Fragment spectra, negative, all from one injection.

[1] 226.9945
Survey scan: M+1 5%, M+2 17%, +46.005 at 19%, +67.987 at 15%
142.9916: 100 C4F5- loss of CH2F2O2
162.9980: 91 C4HF6- loss of CHFO2
226.9976: 42
206.9900: 38
92.9945: 38 C3F3-
178.9922: 30 C4HF6O- loss of CHFO
59.0126: 20
187.0023: 17
181.0085: 16
207.0090: 16
166.9954: 13
140.9946: 12
159.0060: 12
68.9945: 9 CF3-
138.9991: 9
210.9767: 9
130.9824: 7
128.9947: 6
116.9946: 6 C5F3-
158.9797: 5
183.1015: 5
111.0059: 4 C3H2F3O-
199.0016: 4
118.9936: 4
159.0672: 4
132.9914: 4
156.9919: 4
209.1209: 4
What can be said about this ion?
Best ion formula, uncertain: C5H2F7O2-. This scan alone may not settle the call. Elutes at 335 s. CE 40.

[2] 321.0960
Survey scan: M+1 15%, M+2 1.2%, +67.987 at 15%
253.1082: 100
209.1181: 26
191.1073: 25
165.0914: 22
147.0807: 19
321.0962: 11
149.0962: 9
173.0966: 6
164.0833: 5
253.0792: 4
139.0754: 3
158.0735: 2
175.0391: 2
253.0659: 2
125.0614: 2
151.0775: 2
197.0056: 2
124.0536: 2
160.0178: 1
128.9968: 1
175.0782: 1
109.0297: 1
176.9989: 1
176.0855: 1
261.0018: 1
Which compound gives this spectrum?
Ion formula C14H18NaO7-; adduct and structure open. Another ion of the same compound would help confirm this. Elutes at 335 s. CE 40.

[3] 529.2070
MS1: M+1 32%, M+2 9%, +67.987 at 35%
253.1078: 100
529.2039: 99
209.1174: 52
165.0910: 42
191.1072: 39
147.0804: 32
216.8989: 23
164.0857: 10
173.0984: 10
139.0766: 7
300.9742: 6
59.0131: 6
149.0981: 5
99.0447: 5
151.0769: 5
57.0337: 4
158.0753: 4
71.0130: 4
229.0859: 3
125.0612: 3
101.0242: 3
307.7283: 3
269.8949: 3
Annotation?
Not annotated. Elutes at 336 s. CE 40.

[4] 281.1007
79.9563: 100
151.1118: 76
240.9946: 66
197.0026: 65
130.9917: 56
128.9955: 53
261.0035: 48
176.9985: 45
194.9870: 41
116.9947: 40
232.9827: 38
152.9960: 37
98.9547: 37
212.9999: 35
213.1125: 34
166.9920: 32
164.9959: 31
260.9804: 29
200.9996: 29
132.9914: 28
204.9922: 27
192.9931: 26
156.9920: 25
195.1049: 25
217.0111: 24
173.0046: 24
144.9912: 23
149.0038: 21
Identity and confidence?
Unknown. The spectrum may be mixed. Elutes at 336 s. CE 40.

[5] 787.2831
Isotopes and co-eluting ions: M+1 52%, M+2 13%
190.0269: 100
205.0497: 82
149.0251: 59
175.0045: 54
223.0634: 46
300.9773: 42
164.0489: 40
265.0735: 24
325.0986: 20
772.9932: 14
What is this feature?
Likely formula C39H48O17 ([M-H]-, ion C39H47O17-). Elutes at 336 s. CE 40.

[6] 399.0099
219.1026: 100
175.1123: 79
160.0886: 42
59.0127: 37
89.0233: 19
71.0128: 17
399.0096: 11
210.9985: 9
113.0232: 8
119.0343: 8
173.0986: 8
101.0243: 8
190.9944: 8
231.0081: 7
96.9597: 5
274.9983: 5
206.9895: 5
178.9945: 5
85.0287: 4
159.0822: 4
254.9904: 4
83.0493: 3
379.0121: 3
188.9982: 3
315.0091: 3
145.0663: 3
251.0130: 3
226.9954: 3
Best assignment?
No annotation. The spectrum may be mixed. Elutes at 336 s. CE 40.

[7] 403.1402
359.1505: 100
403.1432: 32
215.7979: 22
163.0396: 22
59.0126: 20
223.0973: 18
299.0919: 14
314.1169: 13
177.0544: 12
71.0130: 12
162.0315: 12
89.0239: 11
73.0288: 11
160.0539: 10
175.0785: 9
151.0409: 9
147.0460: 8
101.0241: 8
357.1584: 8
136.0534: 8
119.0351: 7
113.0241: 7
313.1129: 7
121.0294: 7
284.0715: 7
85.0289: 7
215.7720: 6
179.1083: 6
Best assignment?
Likely formula C21H24O8 ([M-H]-, ion C21H23O8-). The spectrum may be mixed. Elutes at 337 s. CE 40.

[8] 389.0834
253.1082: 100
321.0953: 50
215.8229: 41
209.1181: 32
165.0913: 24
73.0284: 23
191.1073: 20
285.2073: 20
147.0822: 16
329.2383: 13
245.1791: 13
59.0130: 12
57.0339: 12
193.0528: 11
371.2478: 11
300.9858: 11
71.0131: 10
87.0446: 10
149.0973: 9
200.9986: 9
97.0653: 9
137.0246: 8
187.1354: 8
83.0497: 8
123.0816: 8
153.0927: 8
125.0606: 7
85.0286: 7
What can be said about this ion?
No confident match or formula. The spectrum may be mixed. Elutes at 337 s. CE 40.

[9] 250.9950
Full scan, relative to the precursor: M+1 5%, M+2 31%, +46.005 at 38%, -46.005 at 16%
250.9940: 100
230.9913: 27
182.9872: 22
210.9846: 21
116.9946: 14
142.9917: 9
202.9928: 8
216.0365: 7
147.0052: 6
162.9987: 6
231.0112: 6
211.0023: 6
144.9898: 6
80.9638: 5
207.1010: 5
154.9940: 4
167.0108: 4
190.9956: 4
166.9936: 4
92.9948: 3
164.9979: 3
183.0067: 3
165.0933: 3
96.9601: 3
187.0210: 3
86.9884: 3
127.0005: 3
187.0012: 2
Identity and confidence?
Best ion formula, uncertain: C7H2F7O2-. This scan alone may not settle the call. Elutes at 337 s. CE 40.

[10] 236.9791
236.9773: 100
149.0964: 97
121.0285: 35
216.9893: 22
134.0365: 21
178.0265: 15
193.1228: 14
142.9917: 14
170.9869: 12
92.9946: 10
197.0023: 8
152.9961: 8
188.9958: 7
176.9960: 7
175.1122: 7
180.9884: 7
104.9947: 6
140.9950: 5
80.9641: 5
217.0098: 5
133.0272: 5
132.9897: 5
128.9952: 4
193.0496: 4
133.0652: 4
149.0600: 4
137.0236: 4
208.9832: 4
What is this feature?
Best ion formula, uncertain: C6F7O2-. Another ion of the same compound would help confirm this. Much of the strong signal is not assigned to this ion. The spectrum may be mixed. Elutes at 337 s. CE 40.

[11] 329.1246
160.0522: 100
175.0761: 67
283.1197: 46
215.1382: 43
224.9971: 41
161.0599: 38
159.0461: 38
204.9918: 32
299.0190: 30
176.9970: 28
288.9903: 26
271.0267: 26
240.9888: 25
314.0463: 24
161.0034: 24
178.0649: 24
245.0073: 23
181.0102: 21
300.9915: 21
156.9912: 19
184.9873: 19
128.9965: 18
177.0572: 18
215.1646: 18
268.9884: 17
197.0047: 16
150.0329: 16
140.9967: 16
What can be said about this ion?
Best ion formula, uncertain: C15H21O8-. The spectrum may be mixed. Elutes at 337 s. CE 40.

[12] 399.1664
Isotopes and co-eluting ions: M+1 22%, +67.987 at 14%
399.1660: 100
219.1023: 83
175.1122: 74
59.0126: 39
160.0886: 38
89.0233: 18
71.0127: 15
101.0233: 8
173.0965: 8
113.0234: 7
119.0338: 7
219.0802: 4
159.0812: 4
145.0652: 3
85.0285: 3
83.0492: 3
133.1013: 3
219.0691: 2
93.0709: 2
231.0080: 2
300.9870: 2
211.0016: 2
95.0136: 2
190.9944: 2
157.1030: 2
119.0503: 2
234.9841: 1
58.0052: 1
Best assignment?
Losses from the precursor: C6H12O6 to 219.1023. Elutes at 338 s. CE 40.

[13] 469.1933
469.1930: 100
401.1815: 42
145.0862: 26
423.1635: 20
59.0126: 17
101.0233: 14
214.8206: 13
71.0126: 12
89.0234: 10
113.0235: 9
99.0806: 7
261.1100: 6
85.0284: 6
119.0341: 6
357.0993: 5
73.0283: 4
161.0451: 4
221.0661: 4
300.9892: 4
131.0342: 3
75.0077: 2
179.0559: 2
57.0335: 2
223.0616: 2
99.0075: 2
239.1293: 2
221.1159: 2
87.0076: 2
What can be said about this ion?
Losses from the precursor: C12H20O10 to 145.0862. The spectrum may be mixed. Elutes at 338 s. CE 40.

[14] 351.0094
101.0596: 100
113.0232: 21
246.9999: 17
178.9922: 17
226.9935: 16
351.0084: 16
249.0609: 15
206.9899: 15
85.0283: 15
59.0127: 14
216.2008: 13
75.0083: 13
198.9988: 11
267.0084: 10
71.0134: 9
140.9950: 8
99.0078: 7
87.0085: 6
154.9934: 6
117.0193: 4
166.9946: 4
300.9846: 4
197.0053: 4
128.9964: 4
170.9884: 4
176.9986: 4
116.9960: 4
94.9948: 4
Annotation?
Not annotated. The spectrum may be mixed. Elutes at 338 s. CE 40.

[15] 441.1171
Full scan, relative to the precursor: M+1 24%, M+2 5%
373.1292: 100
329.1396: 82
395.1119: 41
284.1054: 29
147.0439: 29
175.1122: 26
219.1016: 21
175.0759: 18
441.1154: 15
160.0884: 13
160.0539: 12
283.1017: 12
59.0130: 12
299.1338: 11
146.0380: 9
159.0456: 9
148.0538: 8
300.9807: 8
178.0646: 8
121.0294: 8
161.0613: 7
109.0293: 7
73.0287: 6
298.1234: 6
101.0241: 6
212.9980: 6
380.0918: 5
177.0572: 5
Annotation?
Ion formula C21H20F3O7-; adduct and structure open. Another ion of the same compound would help confirm this. Elutes at 338 s. CE 40.

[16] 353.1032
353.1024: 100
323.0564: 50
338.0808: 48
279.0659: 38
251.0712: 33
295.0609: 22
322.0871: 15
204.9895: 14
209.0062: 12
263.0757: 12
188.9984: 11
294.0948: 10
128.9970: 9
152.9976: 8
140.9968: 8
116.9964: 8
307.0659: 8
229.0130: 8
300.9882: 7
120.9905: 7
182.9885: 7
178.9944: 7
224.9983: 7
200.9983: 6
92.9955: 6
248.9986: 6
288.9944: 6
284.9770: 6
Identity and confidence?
Ion formula C20H17O6-; adduct and structure open. The spectrum may be mixed. Elutes at 338 s. CE 40.

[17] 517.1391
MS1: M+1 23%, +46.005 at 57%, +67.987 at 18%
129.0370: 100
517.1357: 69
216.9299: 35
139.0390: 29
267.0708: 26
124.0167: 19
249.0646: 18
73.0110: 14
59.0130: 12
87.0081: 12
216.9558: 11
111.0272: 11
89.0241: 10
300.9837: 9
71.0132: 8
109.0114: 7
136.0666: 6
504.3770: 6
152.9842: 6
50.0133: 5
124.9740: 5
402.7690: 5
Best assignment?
Unknown. Elutes at 338 s. CE 40.

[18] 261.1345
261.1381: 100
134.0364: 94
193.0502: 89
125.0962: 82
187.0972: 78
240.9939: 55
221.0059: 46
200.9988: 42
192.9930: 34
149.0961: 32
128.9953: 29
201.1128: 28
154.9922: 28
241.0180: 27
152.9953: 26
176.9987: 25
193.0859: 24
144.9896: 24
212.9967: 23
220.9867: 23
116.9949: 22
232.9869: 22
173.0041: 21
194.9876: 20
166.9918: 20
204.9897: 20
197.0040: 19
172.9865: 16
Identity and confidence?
Losses from the precursor: C2H4O2 to 201.1128. The spectrum may be mixed. Elutes at 339 s. CE 40.

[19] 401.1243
59.0126: 100 C2H3O2-
101.0232: 64 C4H5O3-
71.0126: 56 C3H3O2-
89.0232: 40 C3H5O3-
113.0234: 30 C5H5O3-
85.0283: 27 C4H5O2-
401.1247: 24 C21H21O8- (precursor)
239.1290: 20
73.0283: 18 C3H5O2-
216.1632: 18
177.1287: 17
119.0340: 16 C4H7O4-
221.1193: 15
83.0125: 14 C4H3O2-
357.1412: 13
55.0178: 13 C3H3O-
137.0962: 13 C9H13O-
357.1014: 12
57.0335: 12 C3H5O-
123.0803: 11 C8H11O-
195.1404: 10
300.9936: 10
216.1370: 8
175.1142: 7
134.0374: 6
219.1044: 6
312.1035: 6
297.0818: 6
Best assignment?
Best ion formula, uncertain: C21H21O8-. The spectrum may be mixed. Elutes at 339 s. CE 40.

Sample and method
Source: Triticum aestivum
Acquired on: Thermo Q Exactive HF-X Orbitrap
Sample metadata: material: grain; extract: 80% methanol; strain: Zhengmai 7698; method: negative polarity, C18; cultivar: ZM7698; sample source: wheat grains
Data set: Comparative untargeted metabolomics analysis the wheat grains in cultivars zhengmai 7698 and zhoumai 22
